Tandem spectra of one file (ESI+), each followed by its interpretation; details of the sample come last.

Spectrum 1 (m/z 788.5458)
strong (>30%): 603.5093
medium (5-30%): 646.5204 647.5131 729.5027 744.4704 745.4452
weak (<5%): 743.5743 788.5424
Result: C42H79NO10P+; most likely C42H78NO10P as [M+H]+. No structure assigned. Likely class: Glycerophospholipids. A better scan would help confirm this. Elutes at 1093 s.
Peak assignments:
646.5204 = C36H73NO6P+ (C6H6O4 lost)
788.5424 = C42H79NO10P+ (precursor)

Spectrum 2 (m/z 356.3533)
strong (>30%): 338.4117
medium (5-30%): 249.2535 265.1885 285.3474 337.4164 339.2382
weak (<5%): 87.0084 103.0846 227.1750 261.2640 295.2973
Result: Tentative composition C22H46NO2+. Some main peaks are unassigned, so the spectrum may be mixed. Elutes at 1094 s.

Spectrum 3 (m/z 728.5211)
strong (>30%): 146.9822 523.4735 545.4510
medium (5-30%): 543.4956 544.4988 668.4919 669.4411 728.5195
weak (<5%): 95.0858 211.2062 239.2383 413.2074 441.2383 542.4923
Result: C38H76NNaO8P+; most likely C38H76NO8P as [M+Na]+. No structure assigned. Elutes at 1109 s.
Peak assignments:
146.9822 = C2H5NaO4P+
523.4735 = C33H63O4+
728.5195 = C38H76NNaO8P+ (precursor)

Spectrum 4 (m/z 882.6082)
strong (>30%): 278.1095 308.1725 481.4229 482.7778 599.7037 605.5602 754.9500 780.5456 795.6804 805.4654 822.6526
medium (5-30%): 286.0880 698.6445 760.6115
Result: Tentative composition C45H89NO13P+. Elutes at 1129 s.

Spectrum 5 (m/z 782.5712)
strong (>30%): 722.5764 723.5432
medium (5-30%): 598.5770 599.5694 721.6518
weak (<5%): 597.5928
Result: Tentative composition C44H81NO8P+. Elutes at 1129 s.

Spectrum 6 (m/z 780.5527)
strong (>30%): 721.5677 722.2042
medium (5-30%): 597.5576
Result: Ion formula C42H80NNaO8P+; adduct and structure open. A better scan would help confirm this. Elutes at 1131 s.

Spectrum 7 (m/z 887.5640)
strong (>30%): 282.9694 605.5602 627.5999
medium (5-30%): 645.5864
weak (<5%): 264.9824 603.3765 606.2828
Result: C45H85NaO13P+; most likely C45H85O13P as [M+Na]+. No structure assigned. A better scan would help confirm this. Elutes at 1139 s.

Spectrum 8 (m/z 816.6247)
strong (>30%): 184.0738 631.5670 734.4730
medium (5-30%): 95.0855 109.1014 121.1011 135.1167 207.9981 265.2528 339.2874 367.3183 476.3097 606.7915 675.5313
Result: Small ions: 135.1167 C10H15+, 121.1011 C9H13+, 109.1014 C8H13+, 95.0855 C7H11+. Elutes at 1145 s.

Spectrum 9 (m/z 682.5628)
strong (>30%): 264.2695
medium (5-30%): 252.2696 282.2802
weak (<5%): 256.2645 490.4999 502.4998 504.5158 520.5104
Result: Likely the lipid HexCer 34:1;O2 (C40H77NO8, [M+H-H2O]+). Elutes at 1150 s.
Peak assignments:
252.2696 = C17H34N+
264.2695 = C18H34N+
282.2802 = C18H36NO+
504.5158 = C34H66NO+ (C6H10O6 lost)
520.5104 = C34H66NO2+ (C6H10O5 lost)

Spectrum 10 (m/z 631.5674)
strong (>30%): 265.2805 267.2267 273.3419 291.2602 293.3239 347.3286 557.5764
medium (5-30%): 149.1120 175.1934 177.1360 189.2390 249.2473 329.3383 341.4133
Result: Tentative composition C41H75O4+. A better scan would help confirm this. Some main peaks are unassigned, so the spectrum may be mixed. Elutes at 1155 s.

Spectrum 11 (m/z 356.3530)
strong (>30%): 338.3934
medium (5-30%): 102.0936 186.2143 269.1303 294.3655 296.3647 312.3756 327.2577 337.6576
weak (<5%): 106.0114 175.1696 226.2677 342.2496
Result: Tentative composition C22H46NO2+. Some main peaks are unassigned, so the spectrum may be mixed. Elutes at 1156 s.

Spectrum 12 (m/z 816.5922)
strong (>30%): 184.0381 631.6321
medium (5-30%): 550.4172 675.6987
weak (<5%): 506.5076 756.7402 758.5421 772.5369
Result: Tentative composition C48H83NO7P+. Elutes at 1167 s.
Peak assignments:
184.0381 = C4H11NO5P+

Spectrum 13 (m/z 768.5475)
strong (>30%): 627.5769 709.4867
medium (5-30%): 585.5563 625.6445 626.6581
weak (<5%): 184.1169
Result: Ion formula C43H77NO8P+; adduct and structure open. What was isolated is the M+2 isotope of that ion. Elutes at 1169 s.

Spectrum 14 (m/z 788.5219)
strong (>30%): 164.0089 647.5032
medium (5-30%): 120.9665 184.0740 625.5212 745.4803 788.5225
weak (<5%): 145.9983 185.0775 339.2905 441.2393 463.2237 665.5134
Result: Tentative composition C43H76NNaO8P+. Elutes at 1169 s.
Peak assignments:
164.0089 = C2H8NNaO4P+
339.2905 = C21H39O3+
463.2237 = C23H37NaO6P+
625.5212 = C41H69O4+ (C2H7NNaO4P lost)
745.4803 = C41H71NaO8P+ (C2H5N lost)
788.5225 = C43H76NNaO8P+ (precursor)

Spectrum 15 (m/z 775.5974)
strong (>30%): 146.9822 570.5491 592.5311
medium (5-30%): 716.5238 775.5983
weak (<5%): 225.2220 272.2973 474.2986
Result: Tentative composition C42H84N2O8P+. A better scan would help confirm this. Elutes at 1173 s.
Peak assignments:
474.2986 = C24H45NO6P+
570.5491 = C35H72NO4+
592.5311 = C37H70NO4+ (C5H14NO4P lost)
716.5238 = C39H75NO8P+ (C3H9N lost)
775.5983 = C42H84N2O8P+ (precursor)

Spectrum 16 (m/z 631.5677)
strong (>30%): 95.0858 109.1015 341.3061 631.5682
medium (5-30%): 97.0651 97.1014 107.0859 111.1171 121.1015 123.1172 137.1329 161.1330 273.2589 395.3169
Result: C41H75O4+; most likely C41H76O5 as [M+H-H2O]+. No structure assigned. Elutes at 1176 s.
Peak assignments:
95.0858 = C7H11+
97.0651 = C6H9O+
97.1014 = C7H13+
107.0859 = C8H11+
109.1015 = C8H13+
111.1171 = C8H15+
121.1015 = C9H13+
123.1172 = C9H15+
137.1329 = C10H17+
161.1330 = C12H17+
273.2589 = C20H33+
341.3061 = C21H41O3+
395.3169 = C24H43O4+
631.5682 = C41H75O4+ (precursor)

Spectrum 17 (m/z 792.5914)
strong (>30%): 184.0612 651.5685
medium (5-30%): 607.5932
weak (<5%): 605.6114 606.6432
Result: Tentative composition C46H83NO7P+. Elutes at 1184 s.

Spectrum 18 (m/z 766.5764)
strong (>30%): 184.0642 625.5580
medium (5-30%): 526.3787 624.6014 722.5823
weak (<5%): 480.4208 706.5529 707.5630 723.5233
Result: Tentative composition C44H81NO7P+. Elutes at 1188 s.

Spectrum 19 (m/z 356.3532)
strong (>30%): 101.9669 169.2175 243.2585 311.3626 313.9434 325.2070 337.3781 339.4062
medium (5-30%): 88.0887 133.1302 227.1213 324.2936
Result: Tentative composition C22H46NO2+. Some main peaks are unassigned, so the spectrum may be mixed. Elutes at 1196 s.

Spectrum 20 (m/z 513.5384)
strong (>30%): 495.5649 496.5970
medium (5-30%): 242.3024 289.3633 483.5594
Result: Reads as inorganic or metal-containing ion. Elutes at 1198 s.

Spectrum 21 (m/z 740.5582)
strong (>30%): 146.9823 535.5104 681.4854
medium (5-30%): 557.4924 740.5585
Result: A weak lead: PC O-32:1, C40H80NO7P, [M+Na]+. Elutes at 1199 s.
Peak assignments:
146.9823 = C2H5NaO4P+
535.5104 = C35H67O3+
681.4854 = C37H71NaO7P+ (C3H9N lost)
740.5585 = C40H80NNaO7P+ (precursor)

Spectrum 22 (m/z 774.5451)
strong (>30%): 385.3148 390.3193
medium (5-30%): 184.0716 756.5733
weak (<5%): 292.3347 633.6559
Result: Tentative composition C45H77NO7P+. A better scan would help confirm this. Elutes at 1202 s.

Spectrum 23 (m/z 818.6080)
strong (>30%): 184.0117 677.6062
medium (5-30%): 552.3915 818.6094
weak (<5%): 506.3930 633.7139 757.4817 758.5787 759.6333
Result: Tentative composition C48H85NO7P+. A better scan would help confirm this. Elutes at 1205 s.

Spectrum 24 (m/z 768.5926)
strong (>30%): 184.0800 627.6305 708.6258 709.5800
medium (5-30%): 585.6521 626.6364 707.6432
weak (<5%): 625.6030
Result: Tentative composition C44H83NO7P+. Elutes at 1206 s.

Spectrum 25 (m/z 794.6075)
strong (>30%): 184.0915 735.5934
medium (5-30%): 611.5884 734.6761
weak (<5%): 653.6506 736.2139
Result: Tentative composition C46H85NO7P+. A better scan would help confirm this. Some main peaks are unassigned, so the spectrum may be mixed. Elutes at 1212 s.

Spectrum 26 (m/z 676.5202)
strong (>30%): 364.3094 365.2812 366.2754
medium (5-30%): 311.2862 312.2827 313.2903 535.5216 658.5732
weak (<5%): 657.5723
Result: Tentative composition C37H73NO7P+. What was isolated is the M+2 isotope of that ion. Elutes at 1214 s.

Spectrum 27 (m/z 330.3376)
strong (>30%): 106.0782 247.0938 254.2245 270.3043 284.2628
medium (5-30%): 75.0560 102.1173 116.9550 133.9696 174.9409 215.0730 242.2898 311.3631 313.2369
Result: Tentative composition C20H44NO2+. Some main peaks are unassigned, so the spectrum may be mixed. Elutes at 1215 s.

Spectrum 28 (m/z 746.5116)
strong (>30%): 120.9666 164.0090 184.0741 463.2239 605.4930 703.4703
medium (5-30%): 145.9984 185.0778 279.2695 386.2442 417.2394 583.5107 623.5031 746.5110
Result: Tentative composition C41H74NNaO7P+. Likely class: Glycerophospholipids. A better scan would help confirm this. Elutes at 1218 s.
Peak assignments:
145.9984 = C2H6NNaO3P+
164.0090 = C2H8NNaO4P+
279.2695 = C19H35O+
386.2442 = C18H38NNaO4P+
417.2394 = C19H39NaO6P+
463.2239 = C23H37NaO6P+
583.5107 = C39H67O3+ (C2H7NNaO4P lost)
703.4703 = C39H69NaO7P+ (C2H5N lost)
746.5110 = C41H74NNaO7P+ (precursor)

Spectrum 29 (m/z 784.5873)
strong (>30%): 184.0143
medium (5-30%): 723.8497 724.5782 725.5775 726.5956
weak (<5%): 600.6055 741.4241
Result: Tentative composition C44H83NO8P+. Elutes at 1219 s.
Peak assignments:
724.5782 = C43H81O6P+•

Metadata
Species: Homo sapiens
Acquired on: LTQ Orbitrap Velos
Study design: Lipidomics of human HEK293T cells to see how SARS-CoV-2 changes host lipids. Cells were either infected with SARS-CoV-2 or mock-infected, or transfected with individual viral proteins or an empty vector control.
Time: 48 h
Strain: HEK293T
Treatment: viral protein S plasmid
Material: cells
Data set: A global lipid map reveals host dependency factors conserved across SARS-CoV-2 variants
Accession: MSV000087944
